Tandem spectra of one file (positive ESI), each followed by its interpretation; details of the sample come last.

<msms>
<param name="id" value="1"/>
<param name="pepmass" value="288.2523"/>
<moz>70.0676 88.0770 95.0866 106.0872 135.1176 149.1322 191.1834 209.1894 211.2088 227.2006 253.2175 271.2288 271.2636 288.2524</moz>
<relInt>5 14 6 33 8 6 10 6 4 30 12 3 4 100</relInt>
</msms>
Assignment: [M+H]+ of C16H33NO3; probably Lauryl diethanolamide, CCCCCCCCCCCC(=O)N(CCO)CCO or a near isomer. Likely class: Fatty Acyls. It comes off at 1.0 min.
Annotated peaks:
m/z 95.0866 C7H11+ (loss of C9H23NO3)
m/z 106.0872 C4H12NO2+ (loss of C12H22O)
m/z 135.1176 C10H15+ (loss of C6H19NO3)
m/z 149.1322 C11H17+ (loss of C5H17NO3)
m/z 209.1894 C14H25O+ (loss of C2H9NO2)
m/z 227.2006 C14H27O2+ (loss of C2H7NO)
m/z 253.2175 C16H29O2+ (loss of H2O + NH3)
m/z 271.2288 C16H31O3+ (loss of NH3)
m/z 288.2524 C16H34NO3+ (precursor)
Structure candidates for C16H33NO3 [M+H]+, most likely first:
86% Lauryl diethanolamide, CCCCCCCCCCCC(=O)N(CCO)CCO
14% none of these

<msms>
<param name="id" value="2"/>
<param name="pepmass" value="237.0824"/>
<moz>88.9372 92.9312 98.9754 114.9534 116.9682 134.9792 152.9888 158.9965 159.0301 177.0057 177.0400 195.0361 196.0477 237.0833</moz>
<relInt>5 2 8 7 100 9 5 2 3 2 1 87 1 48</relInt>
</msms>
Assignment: Reads as calcium adduct ion (CaC8H21O3S+). It comes off at 0.9 min.

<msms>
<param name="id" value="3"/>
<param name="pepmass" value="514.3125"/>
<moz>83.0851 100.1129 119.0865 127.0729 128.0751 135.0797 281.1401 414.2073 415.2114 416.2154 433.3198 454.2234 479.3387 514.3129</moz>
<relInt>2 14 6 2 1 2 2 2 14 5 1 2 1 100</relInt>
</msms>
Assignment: Low-mass fragments fit 119.0865 C9H11+, 100.1129 C6H14N+, 83.0851 C6H11+. It comes off at 0.6 min.

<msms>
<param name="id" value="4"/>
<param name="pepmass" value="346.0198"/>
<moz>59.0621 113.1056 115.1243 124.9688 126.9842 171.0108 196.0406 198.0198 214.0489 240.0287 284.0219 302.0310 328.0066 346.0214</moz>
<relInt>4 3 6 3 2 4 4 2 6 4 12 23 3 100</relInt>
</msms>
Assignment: Ion formula probably C15H9ClN3O5+. It comes off at 1.0 min.
Annotated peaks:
m/z 214.0489 C12H8NO3+ (loss of C3HClN2O2)
m/z 284.0219 C14H7ClN3O2+ (loss of CH2O3)
m/z 302.0310 C14H9ClN3O3+ (loss of CO2)
m/z 346.0214 C15H9ClN3O5+ (precursor)
Structure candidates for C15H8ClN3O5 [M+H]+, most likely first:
15% O=C(O)c1nc2cc(-c3cccc(Cl)c3)c([N+](=O)[O-])cc2[nH]c1=O
85% none of these

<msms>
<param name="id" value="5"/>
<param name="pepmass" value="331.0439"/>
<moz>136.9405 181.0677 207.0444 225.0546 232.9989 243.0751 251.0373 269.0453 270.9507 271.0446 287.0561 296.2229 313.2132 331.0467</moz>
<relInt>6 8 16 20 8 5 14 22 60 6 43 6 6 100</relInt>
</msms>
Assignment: Ion formula probably C16H11O8+. A better scan would help confirm this. It comes off at 0.5 min.
Annotated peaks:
m/z 225.0546 C14H9O3+ (loss of C2H2O5)
m/z 269.0453 C15H9O5+ (loss of CH2O3)
m/z 287.0561 C15H11O6+ (loss of CO2)
m/z 331.0467 C16H11O8+ (precursor)

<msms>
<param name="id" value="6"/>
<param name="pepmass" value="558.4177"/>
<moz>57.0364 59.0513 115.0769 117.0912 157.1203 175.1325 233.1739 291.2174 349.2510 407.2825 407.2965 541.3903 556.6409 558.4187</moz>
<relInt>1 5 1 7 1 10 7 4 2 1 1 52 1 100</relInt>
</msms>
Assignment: Ion formula C27H60NO10+; adduct and structure open. A better scan would help confirm this. It comes off at 0.6 min.

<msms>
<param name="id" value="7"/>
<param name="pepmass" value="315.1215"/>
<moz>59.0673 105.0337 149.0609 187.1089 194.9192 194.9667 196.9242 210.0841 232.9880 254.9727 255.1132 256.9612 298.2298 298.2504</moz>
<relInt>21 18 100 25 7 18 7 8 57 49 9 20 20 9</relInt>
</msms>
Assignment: Ion formula probably C18H19O5+. It comes off at 0.7 min.

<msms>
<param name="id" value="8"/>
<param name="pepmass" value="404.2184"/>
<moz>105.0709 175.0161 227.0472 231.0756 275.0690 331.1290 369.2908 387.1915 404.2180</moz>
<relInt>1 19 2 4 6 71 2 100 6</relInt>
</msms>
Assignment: Likely metal adduct ion. It comes off at 0.8 min.

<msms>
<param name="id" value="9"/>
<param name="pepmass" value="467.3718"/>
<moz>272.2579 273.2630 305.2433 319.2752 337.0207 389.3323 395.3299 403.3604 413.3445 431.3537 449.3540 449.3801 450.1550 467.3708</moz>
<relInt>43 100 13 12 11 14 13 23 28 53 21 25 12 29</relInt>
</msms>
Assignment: Ion formula probably C28H51O5+. A better scan would help confirm this. It comes off at 1.0 min.

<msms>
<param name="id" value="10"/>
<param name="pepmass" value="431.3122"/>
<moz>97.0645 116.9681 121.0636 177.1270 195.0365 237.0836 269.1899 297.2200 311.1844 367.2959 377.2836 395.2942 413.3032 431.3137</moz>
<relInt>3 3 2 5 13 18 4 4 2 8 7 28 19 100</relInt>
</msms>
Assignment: [M+H]+ of C27H42O4; best candidate, uncertain: CC(CCCC(C)C1CCC2C3C(O)CC4=CC(=O)CCC4(C)C3CCC12C)C(=O)O. Likely class: Steroids and steroid derivatives. It comes off at 0.8 min.
Annotated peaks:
m/z 97.0645 C6H9O+
m/z 177.1270 C12H17O+
m/z 269.1899 C19H25O+ (loss of C8H18O3)
m/z 297.2200 C21H29O+ (loss of C6H14O3)
m/z 377.2836 C27H37O+ (loss of 3 H2O)
m/z 395.2942 C27H39O2+ (loss of 2 H2O)
m/z 413.3032 C27H41O3+ (loss of H2O)
m/z 431.3137 C27H43O4+ (precursor)
Structure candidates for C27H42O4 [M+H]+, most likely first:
59% CC(CCCC(C)C1CCC2C3C(O)CC4=CC(=O)CCC4(C)C3CCC12C)C(=O)O
5% CC(CCCC(C)C1(O)CCC2C3CCC4=CC(=O)CCC4(C)C3CCC21C)C(=O)O
4% CC(CCCC(C)C1C(O)CC2C3CC=C4CC(=O)CCC4(C)C3CCC21C)C(=O)O
32% none of these

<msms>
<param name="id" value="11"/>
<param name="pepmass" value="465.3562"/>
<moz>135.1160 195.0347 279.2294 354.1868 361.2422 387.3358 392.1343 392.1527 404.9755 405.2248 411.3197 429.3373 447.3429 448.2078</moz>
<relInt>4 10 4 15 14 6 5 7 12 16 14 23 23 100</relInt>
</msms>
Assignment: Ion formula probably C28H49O5+. A better scan would help confirm this. Much of the strong signal is not assigned to this ion. It comes off at 0.9 min.

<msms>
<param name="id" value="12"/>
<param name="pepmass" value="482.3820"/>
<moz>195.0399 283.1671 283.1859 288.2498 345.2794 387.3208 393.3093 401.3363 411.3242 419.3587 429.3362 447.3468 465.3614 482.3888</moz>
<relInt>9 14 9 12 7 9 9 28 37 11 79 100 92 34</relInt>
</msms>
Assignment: Ion formula probably C28H52NO5+. Another ion of the same compound would help confirm this. It comes off at 1.0 min.
Annotated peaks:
m/z 411.3242 C28H43O2+ (loss of H9NO3)
m/z 429.3362 C28H45O3+ (loss of 2 H2O + NH3)
m/z 447.3468 C28H47O4+ (loss of H2O + NH3)
m/z 482.3888 C28H52NO5+ (precursor)

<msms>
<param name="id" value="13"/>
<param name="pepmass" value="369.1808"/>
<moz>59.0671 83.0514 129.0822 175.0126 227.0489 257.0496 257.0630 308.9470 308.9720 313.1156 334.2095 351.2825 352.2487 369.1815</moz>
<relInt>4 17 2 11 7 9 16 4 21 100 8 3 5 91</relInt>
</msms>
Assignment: Ion formula probably C21H25N2O4+. A better scan would help confirm this. It comes off at 0.9 min.

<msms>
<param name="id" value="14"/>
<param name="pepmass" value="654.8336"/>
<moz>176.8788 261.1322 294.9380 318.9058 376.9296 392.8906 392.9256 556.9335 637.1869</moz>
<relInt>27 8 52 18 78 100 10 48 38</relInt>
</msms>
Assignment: Likely inorganic or metal-containing ion. A better scan would help confirm this. It comes off at 0.5 min.

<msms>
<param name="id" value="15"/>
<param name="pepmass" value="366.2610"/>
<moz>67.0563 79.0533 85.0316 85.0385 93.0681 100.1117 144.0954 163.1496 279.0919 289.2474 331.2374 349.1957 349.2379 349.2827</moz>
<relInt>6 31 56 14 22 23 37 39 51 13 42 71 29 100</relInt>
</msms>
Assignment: Mass differences fit NH3 to 349.2379. Low-mass fragments fit 100.1117 C6H14N+. It comes off at 0.6 min.

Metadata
Species: Homo sapiens
Method: positive mode QTOF
Clinical group: healthy control
Material: fasted plasma
Study: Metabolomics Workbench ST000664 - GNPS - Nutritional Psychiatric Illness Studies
